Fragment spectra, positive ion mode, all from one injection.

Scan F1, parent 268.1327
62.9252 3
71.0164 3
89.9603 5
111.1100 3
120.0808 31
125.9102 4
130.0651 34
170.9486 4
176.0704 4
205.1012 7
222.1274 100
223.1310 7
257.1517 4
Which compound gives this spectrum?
Neutral losses: CH2O2 to 222.1274. Elutes at 17.5 min.

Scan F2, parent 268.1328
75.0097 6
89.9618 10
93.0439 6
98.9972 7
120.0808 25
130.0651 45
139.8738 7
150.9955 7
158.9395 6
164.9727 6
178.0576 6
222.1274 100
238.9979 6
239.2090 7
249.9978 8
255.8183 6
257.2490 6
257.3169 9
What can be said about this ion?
Best ion formula, uncertain: C17H18NO2+. A better scan would help confirm this. Elutes at 17.5 min.
Possible structures for C17H17NO2 [M+H]+ (probability): 0.12 2-(1,3-dihydroisoindol-2-yl)-3-phenylpropanoic acid, O=C(O)C(Cc1ccccc1)N1Cc2ccccc2C1 | 0.04 1-benzyl-1,2,3,4-tetrahydroisoquinoline-3-carboxylic acid, O=C(O)C1Cc2ccccc2C(Cc2ccccc2)N1 | 0.84 something else
Peak formulas, by exact mass: m/z 120.0808 C8H10N+ loss of C9H8O2 | m/z 130.0651 C9H8N+ loss of C8H10O2 | m/z 222.1274 C16H16N+ loss of CH2O2

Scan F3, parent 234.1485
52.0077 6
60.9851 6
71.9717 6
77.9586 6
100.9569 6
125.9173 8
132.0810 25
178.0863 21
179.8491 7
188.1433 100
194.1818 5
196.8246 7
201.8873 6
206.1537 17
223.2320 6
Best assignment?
Neutral losses: CO to 206.1537, CH2O2 to 188.1433, C4H8 to 178.0863. Elutes at 17.8 min.

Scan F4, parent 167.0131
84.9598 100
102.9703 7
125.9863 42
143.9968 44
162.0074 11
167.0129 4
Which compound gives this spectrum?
Likely inorganic or metal-containing ion. Elutes at 17.9 min.

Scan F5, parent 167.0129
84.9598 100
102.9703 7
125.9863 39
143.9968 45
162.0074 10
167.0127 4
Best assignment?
Likely inorganic or metal-containing ion. Elutes at 18.0 min.

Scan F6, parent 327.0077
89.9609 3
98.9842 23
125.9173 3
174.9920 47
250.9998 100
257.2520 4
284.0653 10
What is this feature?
Likely formula C9H18Cl3O4P ([M+H]+, ion C9H19Cl3O4P+). Class: Organic phosphoric acids and derivatives. Elutes at 18.0 min.
Possible structures for C9H18Cl3O4P [M+H]+ (probability): 0.30 Tris(1-chloro-2-propyl)phosphate, CC(CCl)OP(=O)(OC(C)CCl)OC(C)CCl | 0.03 bis(1-chloropropan-2-yl) 2-chloropropyl phosphate, CC(Cl)COP(=O)(OC(C)CCl)OC(C)CCl | 0.67 something else

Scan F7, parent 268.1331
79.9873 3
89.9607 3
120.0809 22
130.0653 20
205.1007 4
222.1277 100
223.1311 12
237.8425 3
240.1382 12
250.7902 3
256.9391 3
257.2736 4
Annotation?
Best ion formula, uncertain: C17H18NO2+. A better scan would help confirm this. Elutes at 18.1 min.
Peak formulas, by exact mass: m/z 120.0809 C8H10N+ loss of C9H8O2 | m/z 130.0653 C9H8N+ loss of C8H10O2 | m/z 205.1007 C16H13+ loss of CH5NO2 | m/z 222.1277 C16H16N+ loss of CH2O2 | m/z 240.1382 C16H18NO+ loss of CO

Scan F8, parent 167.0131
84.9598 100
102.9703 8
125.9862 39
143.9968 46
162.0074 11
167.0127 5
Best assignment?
Likely inorganic or metal-containing ion. Elutes at 18.7 min.

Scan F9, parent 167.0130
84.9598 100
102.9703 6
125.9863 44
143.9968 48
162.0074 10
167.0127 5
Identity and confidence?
Likely inorganic or metal-containing ion. Elutes at 18.8 min.

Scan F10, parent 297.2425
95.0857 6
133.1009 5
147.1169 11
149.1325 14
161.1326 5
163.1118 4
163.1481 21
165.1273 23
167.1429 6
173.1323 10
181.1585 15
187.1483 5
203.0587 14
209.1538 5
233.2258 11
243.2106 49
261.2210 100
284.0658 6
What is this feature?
Likely formula C18H32O3 ([M+H]+, ion C18H33O3+). Elutes at 19.0 min.
Peak formulas, by exact mass: m/z 95.0857 C7H11+ | m/z 133.1009 C10H13+ loss of C8H20O3 | m/z 147.1169 C11H15+ loss of C7H18O3 | m/z 149.1325 C11H17+ loss of C7H16O3 | m/z 161.1326 C12H17+ loss of C6H16O3 | m/z 163.1118 C11H15O+ loss of C7H18O2 | m/z 163.1481 C12H19+ loss of C6H14O3 | m/z 165.1273 C11H17O+ loss of C7H16O2 | m/z 167.1429 C11H19O+ loss of C7H14O2 | m/z 181.1585 C12H21O+ loss of C6H12O2 | m/z 209.1538 C13H21O2+ loss of C5H12O | m/z 243.2106 C18H27+ loss of 3 H2O | m/z 261.2210 C18H29O+ loss of 2 H2O

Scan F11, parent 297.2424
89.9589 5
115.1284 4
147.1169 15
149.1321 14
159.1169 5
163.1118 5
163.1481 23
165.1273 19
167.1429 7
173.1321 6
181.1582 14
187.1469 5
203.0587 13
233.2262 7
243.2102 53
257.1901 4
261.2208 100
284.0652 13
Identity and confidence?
Likely formula C18H32O3 ([M+H]+, ion C18H33O3+). Elutes at 19.1 min.
Peak formulas, by exact mass: m/z 147.1169 C11H15+ loss of C7H18O3 | m/z 149.1321 C11H17+ loss of C7H16O3 | m/z 159.1169 C12H15+ loss of C6H18O3 | m/z 163.1118 C11H15O+ loss of C7H18O2 | m/z 163.1481 C12H19+ loss of C6H14O3 | m/z 165.1273 C11H17O+ loss of C7H16O2 | m/z 167.1429 C11H19O+ loss of C7H14O2 | m/z 181.1582 C12H21O+ loss of C6H12O2 | m/z 233.2262 C17H29+ loss of CH2O2 + H2O | m/z 243.2102 C18H27+ loss of 3 H2O | m/z 261.2208 C18H29O+ loss of 2 H2O

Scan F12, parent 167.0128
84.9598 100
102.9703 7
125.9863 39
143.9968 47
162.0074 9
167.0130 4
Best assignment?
Likely inorganic or metal-containing ion. Elutes at 19.4 min.

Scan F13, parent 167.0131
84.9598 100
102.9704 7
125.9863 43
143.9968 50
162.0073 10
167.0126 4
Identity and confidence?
Likely inorganic or metal-containing ion. Elutes at 19.5 min.

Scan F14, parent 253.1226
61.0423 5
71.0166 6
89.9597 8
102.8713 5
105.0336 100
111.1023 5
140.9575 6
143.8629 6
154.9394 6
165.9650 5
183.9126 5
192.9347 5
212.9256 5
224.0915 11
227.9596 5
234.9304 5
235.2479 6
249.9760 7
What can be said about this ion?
Best ion formula, uncertain: C17H17O2+. A better scan would help confirm this. Elutes at 19.9 min.
Peak formulas, by exact mass: m/z 105.0336 C7H5O+ loss of C10H12O

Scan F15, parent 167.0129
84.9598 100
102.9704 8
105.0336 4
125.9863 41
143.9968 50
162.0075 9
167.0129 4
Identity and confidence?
Likely inorganic or metal-containing ion. Elutes at 20.0 min.

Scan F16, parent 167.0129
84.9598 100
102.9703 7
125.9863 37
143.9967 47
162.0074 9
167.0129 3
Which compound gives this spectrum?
Likely inorganic or metal-containing ion. Elutes at 20.1 min.

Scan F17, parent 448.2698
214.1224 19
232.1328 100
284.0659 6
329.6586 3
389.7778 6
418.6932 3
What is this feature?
Formula candidates: C25H38NO6+, score 0.13. Elutes at 20.3 min.

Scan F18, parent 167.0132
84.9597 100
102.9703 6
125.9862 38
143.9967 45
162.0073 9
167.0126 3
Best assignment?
Likely inorganic or metal-containing ion. Elutes at 20.7 min.

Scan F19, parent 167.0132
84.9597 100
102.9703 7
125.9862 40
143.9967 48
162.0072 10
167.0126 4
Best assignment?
Likely inorganic or metal-containing ion. Elutes at 20.7 min.

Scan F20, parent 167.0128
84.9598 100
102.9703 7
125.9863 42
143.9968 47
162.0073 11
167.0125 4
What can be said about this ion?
Likely inorganic or metal-containing ion. Elutes at 21.3 min.

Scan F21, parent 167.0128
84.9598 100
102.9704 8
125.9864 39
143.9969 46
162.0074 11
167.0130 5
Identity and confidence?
Likely inorganic or metal-containing ion. Elutes at 21.3 min.

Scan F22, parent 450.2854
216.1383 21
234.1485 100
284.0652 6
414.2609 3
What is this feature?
Formula candidates: C25H40NO6+, score 0.15. Elutes at 21.7 min.

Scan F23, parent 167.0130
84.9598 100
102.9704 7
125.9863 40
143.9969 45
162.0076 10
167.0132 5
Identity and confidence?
Likely inorganic or metal-containing ion. Elutes at 21.9 min.

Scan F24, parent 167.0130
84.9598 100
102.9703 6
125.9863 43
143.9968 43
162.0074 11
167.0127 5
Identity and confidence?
Likely inorganic or metal-containing ion. Elutes at 22.0 min.

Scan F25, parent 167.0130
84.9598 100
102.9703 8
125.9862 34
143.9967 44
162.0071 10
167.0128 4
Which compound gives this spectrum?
Likely inorganic or metal-containing ion. Elutes at 22.4 min.

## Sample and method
Sample origin: Rhodococcus erythropolis
Preparation in this study: Bacterial isolates cultured, extracted, and analysed by LC-MS on a Thermo Exactive mass spectrometer with Dionex UltiMate 3000 U-HPLC.
Run details: strain: KRD175
Dataset: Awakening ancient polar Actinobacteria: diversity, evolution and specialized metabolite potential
